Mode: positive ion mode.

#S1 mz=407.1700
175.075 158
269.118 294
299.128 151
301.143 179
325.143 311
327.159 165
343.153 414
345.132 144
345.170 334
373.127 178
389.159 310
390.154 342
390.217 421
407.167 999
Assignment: Losses from the precursor: H2O to 389.159, CH2O2 + H2O to 343.153. No confident formula. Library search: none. Elutes at 319 s.

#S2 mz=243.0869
109.101 22
121.101 11
123.080 8
170.154 9
172.087 152 C10H10N3+ loss of C2HNO2
173.091 11
197.012 42
198.067 11 C11H8N3O+ loss of CH3NO
200.082 30 C11H10N3O+ loss of HNCO
215.022 12
216.077 149 C11H10N3O2+ loss of HCN
217.081 23
218.092 9
243.088 999 precursor
Assignment: [M+H]+ of C12H10N4O2, probably lumichrome, Cc1cc2nc3[nH]c(=O)[nH]c(=O)c3nc2cc1C. Class: Pteridines and derivatives. Elutes at 321 s.
Candidates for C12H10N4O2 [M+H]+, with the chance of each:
lumichrome, Cc1cc2nc3[nH]c(=O)[nH]c(=O)c3nc2cc1C: 0.89
not listed: 0.11

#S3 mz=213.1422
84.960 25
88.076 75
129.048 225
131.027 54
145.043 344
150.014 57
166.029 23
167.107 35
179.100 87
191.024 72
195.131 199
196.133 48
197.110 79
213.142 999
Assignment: Losses from the precursor: H2O to 195.131. No confident formula. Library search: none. Elutes at 322 s.

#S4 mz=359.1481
93.070 37 C7H9+
95.085 105 C7H11+
109.065 38 C7H9O+
133.101 43 C10H13+
157.101 43 C12H13+
159.080 45 C11H11O+
279.121 90
307.118 54 C16H19O6+ loss of C4H4
313.144 102 C19H21O4+ loss of CH2O2
319.149 44
325.127 112
325.164 57
342.137 51
359.147 999 precursor
Assignment: Ion formula C20H23O6+; adduct and structure open. Elutes at 323 s.

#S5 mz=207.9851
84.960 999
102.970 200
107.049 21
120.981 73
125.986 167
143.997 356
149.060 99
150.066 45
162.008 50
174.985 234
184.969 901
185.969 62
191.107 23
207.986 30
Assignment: Likely inorganic or metal-containing ion. Elutes at 323 s.

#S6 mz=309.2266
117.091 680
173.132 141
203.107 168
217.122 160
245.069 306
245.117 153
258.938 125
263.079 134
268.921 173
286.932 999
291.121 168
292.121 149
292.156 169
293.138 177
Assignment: Best ion formula, uncertain: C15H33O6+. This scan alone may not settle the call. Much of the strong signal is not assigned to this ion. Elutes at 323 s.

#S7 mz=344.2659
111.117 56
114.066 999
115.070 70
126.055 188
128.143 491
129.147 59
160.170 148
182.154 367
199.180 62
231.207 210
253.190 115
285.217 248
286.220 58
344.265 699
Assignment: Formula candidates: C16H34N5O3+ (score 0.62, explains 84%). The first would be C16H33N5O3 as [M+H]+. Assuming C16H34N5O3+: fragments: 285.217 C15H29N2O3+, 253.190 C14H25N2O2+, 231.207 C12H27N2O2+, 199.180 C11H23N2O+, 182.154 C11H20NO+, 160.170 C9H22NO+, 128.143 C8H18N+, 126.055 C6H8NO2+, 114.066 C4H8N3O+, 111.117 C8H15+. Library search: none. Elutes at 324 s.

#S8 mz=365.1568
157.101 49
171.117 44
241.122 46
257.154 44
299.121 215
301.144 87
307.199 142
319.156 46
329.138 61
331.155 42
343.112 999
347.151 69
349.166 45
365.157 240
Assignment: Best ion formula, uncertain: C19H25O7+. Much of the strong signal is not assigned to this ion. Elutes at 325 s.

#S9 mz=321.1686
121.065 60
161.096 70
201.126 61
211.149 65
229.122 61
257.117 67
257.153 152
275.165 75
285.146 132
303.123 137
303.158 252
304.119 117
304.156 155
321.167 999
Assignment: Losses from the precursor: H2O to 303.158, CH2O2 to 275.165, CH2O2 + H2O to 257.153. Low-mass fragments fit 121.065 C8H9O+. No confident formula. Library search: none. Elutes at 325 s.

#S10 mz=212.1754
88.076 23
129.048 51
145.043 71
152.143 379 C10H18N+ loss of CH4N2O
153.147 62
170.154 999 C10H20NO+ loss of CH2N2
171.158 148
195.131 51
197.111 24
212.176 859 precursor
Assignment: Likely formula C11H21N3O ([M+H]+, ion C11H22N3O+). This scan alone may not settle the call. Elutes at 328 s.

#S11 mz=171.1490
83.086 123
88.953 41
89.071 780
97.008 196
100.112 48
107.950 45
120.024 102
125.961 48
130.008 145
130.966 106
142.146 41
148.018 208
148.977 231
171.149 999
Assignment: Ion formula C9H19N2O+; adduct and structure open. This scan alone may not settle the call. Elutes at 328 s.

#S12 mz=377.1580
119.086 69 C9H11+
157.101 66 C12H13+
169.101 80 C13H13+
225.129 75
271.133 65 C17H19O3+ loss of C3H6O4
285.147 88 C18H21O3+ loss of C2H4O4
295.132 65 C19H19O3+ loss of CH6O4
313.144 154 C19H21O4+ loss of CH2O2 + H2O
315.158 72 C19H23O4+ loss of CH2O3
331.153 161 C19H23O5+ loss of CH2O2
359.148 246 C20H23O6+ loss of H2O
359.187 135
360.146 149
377.158 999 precursor
Assignment: [M+H]+ of C20H24O7; best candidate, uncertain: Ailanthone, C=C1C(O)C2(O)OCC34C(CC5C(C)=CC(=O)C(O)C5(C)C23)OC(=O)CC14. Elutes at 330 s.
Candidates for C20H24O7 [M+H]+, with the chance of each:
Ailanthone, C=C1C(O)C2(O)OCC34C(CC5C(C)=CC(=O)C(O)C5(C)C23)OC(=O)CC14: 0.61
Shinjudilactone, CC1=CC(=O)C(O)C2(C)C1CC1OC(=O)CC3C(C)C4(O)C(=O)OCC13C42: 0.16
not listed: 0.23

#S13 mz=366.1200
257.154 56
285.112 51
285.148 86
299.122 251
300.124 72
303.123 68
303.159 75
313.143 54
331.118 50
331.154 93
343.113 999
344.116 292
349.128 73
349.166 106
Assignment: Likely metal adduct ion. Elutes at 331 s.

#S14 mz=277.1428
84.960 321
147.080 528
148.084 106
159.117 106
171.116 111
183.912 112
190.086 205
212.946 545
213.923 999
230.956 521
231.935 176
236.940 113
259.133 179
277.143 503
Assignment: Best ion formula, uncertain: C16H21O4+. This scan alone may not settle the call. Much of the strong signal is not assigned to this ion. Elutes at 333 s.

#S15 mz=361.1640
133.102 58 C10H13+
147.080 60 C10H11O+
147.116 65 C11H15+
149.096 66 C10H13O+
243.157 64
297.148 102 C19H21O3+ loss of CH2O2 + H2O
315.160 92 C19H23O4+ loss of CH2O2
316.160 58
320.899 185
321.170 58
338.912 173
343.154 163 C20H23O5+ loss of H2O
344.154 195
361.163 999 precursor
Assignment: Likely formula C20H24O6 ([M+H]+, ion C20H25O6+). Elutes at 336 s.

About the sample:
Source given for the study: environmental samples
Mass spectrometer: Q Exactive
Preparation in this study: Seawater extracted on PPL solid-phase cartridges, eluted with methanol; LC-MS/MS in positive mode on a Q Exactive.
Extract: PPL solid-phase extraction
Method: positive mode
Material: seawater dissolved organic matter
Project: Marine DOM Hawaii K-Bay Survey
Tags: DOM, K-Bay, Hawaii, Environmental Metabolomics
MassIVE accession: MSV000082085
